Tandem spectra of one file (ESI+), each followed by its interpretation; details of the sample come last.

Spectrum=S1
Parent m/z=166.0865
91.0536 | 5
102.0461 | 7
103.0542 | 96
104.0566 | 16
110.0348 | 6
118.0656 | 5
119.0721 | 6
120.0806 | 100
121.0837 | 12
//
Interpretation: [M+H]+ of C9H11NO2; best candidate, uncertain: Phenylalanine, NC(Cc1ccccc1)C(=O)O. Estimated probability 0.66. Retention 0.6 min.
Peak formulas, by exact mass: m/z 120.0806 C8H10N+; m/z 118.0656 C8H8N+; m/z 103.0542 C8H7+; m/z 91.0536 C7H7+
Possible structures for C9H11NO2 [M+H]+ (probability): Phenylalanine, NC(Cc1ccccc1)C(=O)O: 66%; something else: 34%

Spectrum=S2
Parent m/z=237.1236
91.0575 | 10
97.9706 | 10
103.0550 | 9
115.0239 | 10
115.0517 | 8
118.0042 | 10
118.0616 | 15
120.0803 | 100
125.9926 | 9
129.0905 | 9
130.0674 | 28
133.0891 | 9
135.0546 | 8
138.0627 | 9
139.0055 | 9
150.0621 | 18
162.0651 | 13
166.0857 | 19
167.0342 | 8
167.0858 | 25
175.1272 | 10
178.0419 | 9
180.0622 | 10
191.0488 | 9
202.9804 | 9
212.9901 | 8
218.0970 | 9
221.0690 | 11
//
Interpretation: Likely formula C12H16N2O3 ([M+H]+, ion C12H17N2O3+). Likely class: Carboxylic acids and derivatives. Estimated probability 0.78. Retention 1.0 min.
Peak formulas, by exact mass: m/z 166.0857 C9H12NO2+; m/z 135.0546 C7H7N2O+; m/z 129.0905 C7H13O2+; m/z 120.0803 C8H10N+; m/z 103.0550 C8H7+
Possible structures for C12H16N2O3 [M+H]+ (probability): beta-Ala-Phe, NCCC(=O)NC(Cc1ccccc1)C(=O)O: 16%; something else: 84%

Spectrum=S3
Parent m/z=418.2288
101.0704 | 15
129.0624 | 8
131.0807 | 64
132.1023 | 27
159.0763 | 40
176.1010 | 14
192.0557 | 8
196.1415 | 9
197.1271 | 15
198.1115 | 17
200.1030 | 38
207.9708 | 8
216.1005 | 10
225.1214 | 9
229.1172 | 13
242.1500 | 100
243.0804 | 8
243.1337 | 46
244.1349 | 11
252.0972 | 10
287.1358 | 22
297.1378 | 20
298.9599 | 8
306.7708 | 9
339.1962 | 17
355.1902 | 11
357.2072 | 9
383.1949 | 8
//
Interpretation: Small ions: 132.1023 C6H14NO2+, 131.0807 C5H11N2O2+, 101.0704 C4H9N2O+. Retention 1.0 min.

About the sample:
Organism or sample type: Homo sapiens
MS platform: maXis
Preparation in this study: C18 reversed-phase LC-MS/MS, positive polarity, maXis instrument.
Method: C18 LC-MS/MS, positive mode, maXis
Clinical group: inflammatory bowel disease
Material: stool
Data set: IBD Biobank Stool Samples - C18-LC-MS/MS Positive Polarity
